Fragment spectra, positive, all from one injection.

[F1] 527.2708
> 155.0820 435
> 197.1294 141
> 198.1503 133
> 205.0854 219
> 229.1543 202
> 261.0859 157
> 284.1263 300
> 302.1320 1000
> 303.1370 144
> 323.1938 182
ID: Formula: undetermined. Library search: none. RT = 467 s

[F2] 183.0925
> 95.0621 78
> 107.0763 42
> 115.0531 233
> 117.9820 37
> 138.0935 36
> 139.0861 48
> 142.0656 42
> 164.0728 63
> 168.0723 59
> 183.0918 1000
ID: Ion formula C12H11N2+; adduct and structure open. A better scan would help confirm this. RT = 626 s

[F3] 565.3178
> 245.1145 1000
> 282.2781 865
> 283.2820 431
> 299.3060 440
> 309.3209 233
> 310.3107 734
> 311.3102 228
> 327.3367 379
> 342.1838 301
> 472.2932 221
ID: Formula: undetermined. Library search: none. RT = 538 s

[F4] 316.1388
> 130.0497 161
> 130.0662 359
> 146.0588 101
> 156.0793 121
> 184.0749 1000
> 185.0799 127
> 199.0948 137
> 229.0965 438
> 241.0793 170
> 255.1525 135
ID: Small ions: 130.0497 C5H8NO3+. Formula: undetermined. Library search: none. RT = 470 s

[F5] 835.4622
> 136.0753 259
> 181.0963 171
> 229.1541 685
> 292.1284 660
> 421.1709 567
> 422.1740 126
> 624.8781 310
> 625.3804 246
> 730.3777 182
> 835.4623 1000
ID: Formula: undetermined. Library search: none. RT = 297 s

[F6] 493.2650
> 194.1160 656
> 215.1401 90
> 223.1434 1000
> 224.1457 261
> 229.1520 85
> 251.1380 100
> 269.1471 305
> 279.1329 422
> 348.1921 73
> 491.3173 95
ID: Likely formula C24H36N4O7 ([M+H]+, ion C24H37N4O7+). A better scan would help confirm this. RT = 436 s.
Peaks:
  194.1160: C11H16NO2+
  223.1434: C12H19N2O2+
  251.1380: C13H19N2O3+
  269.1471: C13H21N2O4+
  279.1329: C14H19N2O4+

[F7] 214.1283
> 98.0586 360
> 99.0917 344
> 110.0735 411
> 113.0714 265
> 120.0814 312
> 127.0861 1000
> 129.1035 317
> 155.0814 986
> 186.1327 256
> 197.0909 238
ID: Best ion formula, uncertain: C8H16N5O2+. The call may need more than this one scan. RT = 135 s.
Peaks:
  99.0917: C5H11N2+
  113.0714: C5H9N2O+
  127.0861: C6H11N2O+ loss of C2H5N3O
  155.0814: C7H11N2O2+ loss of CH5N3
Ranked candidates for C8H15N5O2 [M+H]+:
  2-[3-[(2S)-3,6-dioxopiperazin-2-yl]propyl]guanidine, NC(N)=NCCCC1NC(=O)CNC1=O (30%)
  not listed (70%)

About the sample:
Species: Staphylococcus aureus
Mass spectrometer: maXis
Preparation in this study: Supernatant adsorbed on XAD16 resin (4 h shaking), eluted with methanol, freeze-dried, resuspended; UPLC C18 (Kinetex 50x2.1 mm), maXis Q-TOF, ESI positive.
This injection: method: C18 reversed phase, ESI positive, maXis Q-TOF; treatment: monoculture; material: culture supernatant XAD16 extract; medium: BHI liquid medium; strain: JE2; setting: anaerobic culture
Title: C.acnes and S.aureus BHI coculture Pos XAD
